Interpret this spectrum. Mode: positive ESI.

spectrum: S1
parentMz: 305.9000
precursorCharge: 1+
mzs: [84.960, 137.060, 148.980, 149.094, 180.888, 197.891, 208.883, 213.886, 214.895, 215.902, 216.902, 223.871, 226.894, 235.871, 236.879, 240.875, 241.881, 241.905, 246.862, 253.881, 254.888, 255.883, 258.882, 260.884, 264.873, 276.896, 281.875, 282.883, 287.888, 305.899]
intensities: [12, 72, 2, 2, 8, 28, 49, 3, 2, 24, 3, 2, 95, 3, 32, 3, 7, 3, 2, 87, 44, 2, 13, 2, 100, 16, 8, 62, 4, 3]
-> Likely inorganic or metal-containing ion. Eluted at 7.9 min.

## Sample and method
Source: Homo sapiens
Mass spectrometer: Q Exactive
Material: oral cavity
Clinical group: healthy
Method: C18 positive ESI, Q Exactive
Extract: ethanol-water (9:1)
Title: Amerindians UrbanizationGradient
